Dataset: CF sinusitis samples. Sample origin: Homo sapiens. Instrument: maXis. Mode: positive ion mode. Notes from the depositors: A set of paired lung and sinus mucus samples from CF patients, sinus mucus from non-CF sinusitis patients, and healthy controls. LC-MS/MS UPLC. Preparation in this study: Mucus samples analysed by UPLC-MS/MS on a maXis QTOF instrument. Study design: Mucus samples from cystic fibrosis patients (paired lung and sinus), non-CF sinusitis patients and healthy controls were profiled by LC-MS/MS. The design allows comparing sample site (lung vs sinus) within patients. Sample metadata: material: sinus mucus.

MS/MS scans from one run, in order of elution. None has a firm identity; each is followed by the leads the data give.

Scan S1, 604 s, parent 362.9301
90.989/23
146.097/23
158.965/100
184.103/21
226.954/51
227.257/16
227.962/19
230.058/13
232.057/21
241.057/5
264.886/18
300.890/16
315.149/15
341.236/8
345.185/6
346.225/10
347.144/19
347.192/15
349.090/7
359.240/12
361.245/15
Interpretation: Likely salt cluster ion: C5H5O10Na6+. A better scan would help confirm this. Confidence 0.94.

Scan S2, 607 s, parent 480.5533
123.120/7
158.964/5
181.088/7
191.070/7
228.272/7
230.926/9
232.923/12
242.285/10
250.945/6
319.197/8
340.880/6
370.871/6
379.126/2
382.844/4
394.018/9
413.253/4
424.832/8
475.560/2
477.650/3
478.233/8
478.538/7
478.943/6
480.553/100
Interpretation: Ion formula probably C33H70N+. A better scan would help confirm this.

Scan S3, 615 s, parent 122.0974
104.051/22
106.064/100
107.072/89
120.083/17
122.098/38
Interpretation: Ion formula C8H12N+; adduct and structure open. A better scan would help confirm this.

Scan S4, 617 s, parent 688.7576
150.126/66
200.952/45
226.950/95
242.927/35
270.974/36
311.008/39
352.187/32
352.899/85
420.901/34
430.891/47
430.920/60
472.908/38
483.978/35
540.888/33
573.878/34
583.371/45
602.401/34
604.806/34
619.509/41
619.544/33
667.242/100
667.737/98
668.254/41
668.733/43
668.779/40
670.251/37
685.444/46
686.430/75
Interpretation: Reads as inorganic or metal-containing ion. Confidence 0.65.

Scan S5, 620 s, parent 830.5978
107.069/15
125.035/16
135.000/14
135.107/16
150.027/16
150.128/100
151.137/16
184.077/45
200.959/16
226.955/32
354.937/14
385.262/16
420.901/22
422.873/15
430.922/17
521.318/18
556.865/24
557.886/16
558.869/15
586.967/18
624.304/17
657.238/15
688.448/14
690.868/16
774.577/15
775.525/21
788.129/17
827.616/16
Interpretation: Ion formula probably C45H85NO10P+. This spectrum alone may not be enough to confirm it.

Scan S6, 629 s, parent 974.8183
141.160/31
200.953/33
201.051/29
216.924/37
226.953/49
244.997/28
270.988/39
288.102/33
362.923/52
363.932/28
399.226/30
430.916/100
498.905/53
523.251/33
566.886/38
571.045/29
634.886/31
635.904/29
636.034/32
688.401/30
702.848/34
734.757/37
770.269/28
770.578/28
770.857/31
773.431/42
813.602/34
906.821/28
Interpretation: Ion formula probably C63H108NO6+. A better scan would help confirm this. Much of the strong signal is not assigned to this ion.

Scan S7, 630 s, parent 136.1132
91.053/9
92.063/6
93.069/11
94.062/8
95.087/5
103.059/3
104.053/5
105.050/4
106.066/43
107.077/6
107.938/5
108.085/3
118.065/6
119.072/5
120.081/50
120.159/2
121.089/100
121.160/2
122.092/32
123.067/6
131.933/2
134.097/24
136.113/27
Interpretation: Ion formula probably C9H14N+. This spectrum alone may not be enough to confirm it. Confidence 0.84.
Peak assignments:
  93.069: C7H9+ (C2H5N lost)
  106.066: C7H8N+ (C2H6 lost)
  120.081: C8H10N+ (CH4 lost)
  121.089: C8H11N+•
  136.113: C9H14N+ (precursor)

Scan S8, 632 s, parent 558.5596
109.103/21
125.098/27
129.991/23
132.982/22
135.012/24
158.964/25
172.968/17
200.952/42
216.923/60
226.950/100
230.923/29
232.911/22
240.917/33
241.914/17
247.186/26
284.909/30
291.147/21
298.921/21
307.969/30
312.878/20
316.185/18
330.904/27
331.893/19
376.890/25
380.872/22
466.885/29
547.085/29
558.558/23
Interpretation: Reads as inorganic or metal-containing ion. Confidence 0.65.

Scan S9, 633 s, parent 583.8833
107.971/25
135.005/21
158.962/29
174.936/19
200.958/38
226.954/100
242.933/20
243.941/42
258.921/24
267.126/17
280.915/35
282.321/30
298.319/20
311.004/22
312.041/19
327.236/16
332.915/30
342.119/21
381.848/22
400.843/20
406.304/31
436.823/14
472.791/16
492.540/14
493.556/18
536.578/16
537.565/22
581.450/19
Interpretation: Reads as inorganic or metal-containing ion. Confidence 0.65.

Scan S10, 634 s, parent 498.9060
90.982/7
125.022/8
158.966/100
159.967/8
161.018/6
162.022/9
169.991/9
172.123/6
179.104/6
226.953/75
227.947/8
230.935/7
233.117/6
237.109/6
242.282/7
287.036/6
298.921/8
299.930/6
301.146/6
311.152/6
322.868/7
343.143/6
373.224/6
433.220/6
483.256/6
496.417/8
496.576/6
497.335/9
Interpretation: Reads as inorganic or metal-containing ion. A better scan would help confirm this. Confidence 0.78.

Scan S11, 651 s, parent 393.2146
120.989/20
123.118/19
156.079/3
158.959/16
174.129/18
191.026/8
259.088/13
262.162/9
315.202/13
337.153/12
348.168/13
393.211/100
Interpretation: No confident match or formula.

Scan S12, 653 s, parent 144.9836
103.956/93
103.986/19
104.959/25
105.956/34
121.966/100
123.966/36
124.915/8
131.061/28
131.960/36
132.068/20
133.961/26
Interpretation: Reads as inorganic or metal-containing ion. Confidence 0.80.

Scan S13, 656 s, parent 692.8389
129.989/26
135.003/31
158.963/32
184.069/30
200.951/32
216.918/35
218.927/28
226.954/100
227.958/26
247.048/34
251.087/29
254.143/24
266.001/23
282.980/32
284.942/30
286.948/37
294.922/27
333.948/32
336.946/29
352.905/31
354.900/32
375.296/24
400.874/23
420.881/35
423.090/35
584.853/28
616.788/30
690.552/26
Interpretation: Reads as inorganic or metal-containing ion. Confidence 0.65.

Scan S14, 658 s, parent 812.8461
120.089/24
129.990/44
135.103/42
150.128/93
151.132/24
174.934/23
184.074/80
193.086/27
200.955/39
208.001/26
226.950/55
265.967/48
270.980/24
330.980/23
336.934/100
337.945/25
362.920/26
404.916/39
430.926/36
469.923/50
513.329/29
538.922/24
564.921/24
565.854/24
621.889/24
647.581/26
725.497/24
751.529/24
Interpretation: No confident match or formula.

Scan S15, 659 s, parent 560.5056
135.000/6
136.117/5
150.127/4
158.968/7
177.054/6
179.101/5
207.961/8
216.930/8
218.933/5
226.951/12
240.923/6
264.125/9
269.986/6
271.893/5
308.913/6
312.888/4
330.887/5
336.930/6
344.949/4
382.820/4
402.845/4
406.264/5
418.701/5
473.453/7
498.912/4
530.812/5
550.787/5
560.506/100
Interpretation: Ion formula C34H67NNaO3+; adduct and structure open. This ion alone may not settle the call.

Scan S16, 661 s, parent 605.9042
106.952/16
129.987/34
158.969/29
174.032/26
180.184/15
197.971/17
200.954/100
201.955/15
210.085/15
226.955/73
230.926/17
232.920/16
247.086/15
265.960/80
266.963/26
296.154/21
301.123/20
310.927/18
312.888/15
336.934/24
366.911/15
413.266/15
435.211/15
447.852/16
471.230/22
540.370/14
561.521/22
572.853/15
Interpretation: Reads as inorganic or metal-containing ion. Confidence 0.65.

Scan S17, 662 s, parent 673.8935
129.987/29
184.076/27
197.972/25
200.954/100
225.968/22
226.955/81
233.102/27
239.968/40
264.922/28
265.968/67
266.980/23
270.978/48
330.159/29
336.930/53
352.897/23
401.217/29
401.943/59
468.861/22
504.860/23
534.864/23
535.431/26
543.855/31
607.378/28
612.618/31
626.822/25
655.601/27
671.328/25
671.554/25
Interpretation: Reads as inorganic or metal-containing ion. Confidence 0.65.

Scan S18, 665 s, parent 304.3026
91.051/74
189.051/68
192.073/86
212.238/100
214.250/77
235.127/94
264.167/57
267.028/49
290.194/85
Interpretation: Ion formula C21H38N+; adduct and structure open. Much of the strong signal is not assigned to this ion.

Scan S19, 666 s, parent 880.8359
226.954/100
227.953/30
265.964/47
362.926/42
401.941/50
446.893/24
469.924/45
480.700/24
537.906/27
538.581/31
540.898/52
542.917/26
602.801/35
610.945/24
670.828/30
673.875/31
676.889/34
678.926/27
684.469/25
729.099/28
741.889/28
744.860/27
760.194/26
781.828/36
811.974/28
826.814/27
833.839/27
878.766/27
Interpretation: Ion formula probably C55H110NO6+. A better scan would help confirm this. Much of the strong signal is not assigned to this ion.
